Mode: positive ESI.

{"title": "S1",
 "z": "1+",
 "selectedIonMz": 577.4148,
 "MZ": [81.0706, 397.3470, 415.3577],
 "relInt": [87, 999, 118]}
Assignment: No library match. Ranked ion formulas (unconfirmed): C31H63O5P2+, score 0.15. Low-mass fragments fit 81.0706 C6H9+. Eluted at 609 s.

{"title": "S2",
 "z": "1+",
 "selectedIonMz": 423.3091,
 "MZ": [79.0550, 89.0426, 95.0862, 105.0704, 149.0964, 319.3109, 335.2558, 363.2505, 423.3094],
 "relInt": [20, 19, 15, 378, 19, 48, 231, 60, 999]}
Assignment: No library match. No confident formula. Low-mass fragments fit 149.0964 C10H13O+, 105.0704 C8H9+, 79.0550 C6H7+. Eluted at 608 s.

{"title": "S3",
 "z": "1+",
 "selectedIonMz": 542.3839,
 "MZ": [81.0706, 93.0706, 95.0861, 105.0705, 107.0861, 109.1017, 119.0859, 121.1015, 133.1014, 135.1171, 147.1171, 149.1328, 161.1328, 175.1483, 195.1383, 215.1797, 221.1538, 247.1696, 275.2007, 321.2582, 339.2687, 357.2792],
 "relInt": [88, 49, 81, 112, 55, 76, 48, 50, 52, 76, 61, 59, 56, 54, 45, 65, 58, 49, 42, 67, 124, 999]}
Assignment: C33H52NO5+; most likely C33H48O5 as [M+NH4]+. No structure assigned. Eluted at 613 s.
Peak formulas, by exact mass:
81.0706 = C6H9+
93.0706 = C7H9+
95.0861 = C7H11+
105.0705 = C8H9+
107.0861 = C8H11+
109.1017 = C8H13+
119.0859 = C9H11+
121.1015 = C9H13+
133.1014 = C10H13+
135.1171 = C10H15+
147.1171 = C11H15+
149.1328 = C11H17+
161.1328 = C12H17+
175.1483 = C13H19+
195.1383 = C12H19O2+
215.1797 = C16H23+
221.1538 = C14H21O2+
247.1696 = C16H23O2+
275.2007 = C18H27O2+
321.2582 = C24H33+
339.2687 = C24H35O+
357.2792 = C24H37O2+

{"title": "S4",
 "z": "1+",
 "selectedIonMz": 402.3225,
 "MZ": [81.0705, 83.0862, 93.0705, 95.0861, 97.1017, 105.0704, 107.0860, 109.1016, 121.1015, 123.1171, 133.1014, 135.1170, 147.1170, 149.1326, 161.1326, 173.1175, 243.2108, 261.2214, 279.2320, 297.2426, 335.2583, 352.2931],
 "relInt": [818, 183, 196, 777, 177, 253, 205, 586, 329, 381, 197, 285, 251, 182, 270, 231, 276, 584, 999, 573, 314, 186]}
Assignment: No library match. Ranked ion formulas (unconfirmed): C22H44NO5+, score 0.40. Low-mass fragments fit 161.1326 C12H17+, 149.1326 C11H17+, 147.1170 C11H15+, 135.1170 C10H15+, 133.1014 C10H13+, 123.1171 C9H15+, 121.1015 C9H13+, 109.1016 C8H13+, 107.0860 C8H11+, 105.0704 C8H9+, 97.1017 C7H13+, 95.0861 C7H11+, 93.0705 C7H9+, 83.0862 C6H11+, 81.0705 C6H9+. Eluted at 611 s.

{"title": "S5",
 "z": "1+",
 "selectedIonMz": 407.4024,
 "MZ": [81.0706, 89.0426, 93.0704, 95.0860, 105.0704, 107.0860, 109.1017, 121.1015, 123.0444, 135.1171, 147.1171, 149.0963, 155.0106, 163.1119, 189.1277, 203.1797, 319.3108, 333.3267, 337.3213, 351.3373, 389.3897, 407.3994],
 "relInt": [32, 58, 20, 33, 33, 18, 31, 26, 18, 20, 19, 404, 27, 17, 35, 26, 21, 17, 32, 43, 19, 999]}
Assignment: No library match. No confident formula. Low-mass fragments fit 149.0963 C10H13O+, 135.1171 C10H15+, 121.1015 C9H13+, 109.1017 C8H13+, 105.0704 C8H9+, 95.0860 C7H11+, 81.0706 C6H9+. Eluted at 607 s.

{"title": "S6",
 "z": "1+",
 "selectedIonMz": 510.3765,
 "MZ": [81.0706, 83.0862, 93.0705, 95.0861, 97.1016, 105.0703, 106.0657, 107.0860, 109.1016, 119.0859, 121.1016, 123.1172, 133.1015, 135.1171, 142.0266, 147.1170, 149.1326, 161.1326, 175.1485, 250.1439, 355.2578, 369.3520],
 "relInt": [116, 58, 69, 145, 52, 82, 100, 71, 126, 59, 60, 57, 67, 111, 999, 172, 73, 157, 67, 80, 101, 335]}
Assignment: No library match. No confident formula. Low-mass fragments fit 161.1326 C12H17+, 149.1326 C11H17+, 147.1170 C11H15+, 135.1171 C10H15+, 133.1015 C10H13+, 123.1172 C9H15+, 121.1016 C9H13+, 119.0859 C9H11+, 109.1016 C8H13+, 107.0860 C8H11+, 106.0657 C7H8N+, 105.0703 C8H9+, 97.1016 C7H13+, 95.0861 C7H11+, 93.0705 C7H9+, 83.0862 C6H11+, 81.0706 C6H9+. Eluted at 609 s.

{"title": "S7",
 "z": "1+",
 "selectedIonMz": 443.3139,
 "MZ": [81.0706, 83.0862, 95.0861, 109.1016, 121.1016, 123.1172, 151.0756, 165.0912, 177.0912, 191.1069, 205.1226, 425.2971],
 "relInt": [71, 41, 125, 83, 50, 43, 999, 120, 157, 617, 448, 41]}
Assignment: [M+H]+ of C28H42O4; a weak lead is CC(=CCCC1(C)CCc2c(C)c(O)cc(C)c2O1)CCC=C(C)CCCC(C)C(=O)O or something close to it. Likely class: Prenol lipids. Eluted at 609 s.
Peak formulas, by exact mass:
81.0706 = C6H9+
83.0862 = C6H11+
95.0861 = C7H11+
109.1016 = C8H13+
121.1016 = C9H13+
123.1172 = C9H15+
151.0756 = C9H11O2+
165.0912 = C10H13O2+
177.0912 = C11H13O2+
191.1069 = C12H15O2+
205.1226 = C13H17O2+
Structure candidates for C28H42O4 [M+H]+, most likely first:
CC(=CCCC1(C)CCc2c(C)c(O)cc(C)c2O1)CCC=C(C)CCCC(C)C(=O)O (0.08)
COc1cc(C)c2c(c1)CCC(C)(CCC=C(C)CCC=C(C)CCCC(C)C(=O)O)O2 (0.08)
CC(=CCCC1(C)CCc2cc(O)c(C)c(C)c2O1)CCC=C(C)CCCC(C)C(=O)O (in silico) (0.07)
COC(=O)C(C)CCCC(C)=CCCC(C)=CCCC1(C)CCc2cc(O)cc(C)c2O1 (0.04)
something else (0.73)

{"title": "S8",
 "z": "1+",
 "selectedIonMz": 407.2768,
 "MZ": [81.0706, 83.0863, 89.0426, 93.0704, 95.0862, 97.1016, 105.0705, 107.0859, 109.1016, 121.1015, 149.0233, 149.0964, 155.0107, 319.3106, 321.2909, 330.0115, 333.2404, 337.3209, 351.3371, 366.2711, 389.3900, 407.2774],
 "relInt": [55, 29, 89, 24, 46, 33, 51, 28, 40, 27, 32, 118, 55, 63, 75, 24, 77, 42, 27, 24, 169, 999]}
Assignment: Ion formula C22H40NaO5+; adduct and structure open. This ion alone may not settle the call. Eluted at 611 s.
Peak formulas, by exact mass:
81.0706 = C6H9+
83.0863 = C6H11+
93.0704 = C7H9+
95.0862 = C7H11+
97.1016 = C7H13+
105.0705 = C8H9+
107.0859 = C8H11+
109.1016 = C8H13+
121.1015 = C9H13+
149.0964 = C10H13O+
333.2404 = C19H34NaO3+ (loss of C3H6O2)
407.2774 = C22H40NaO5+ (precursor)

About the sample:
Organism: Mus musculus
Mass spectrometer: Q Exactive
Preparation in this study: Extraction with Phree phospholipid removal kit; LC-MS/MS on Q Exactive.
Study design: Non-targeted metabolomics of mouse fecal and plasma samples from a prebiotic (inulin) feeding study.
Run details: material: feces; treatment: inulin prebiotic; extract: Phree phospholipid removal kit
Title: Plasma and Fecal Samples
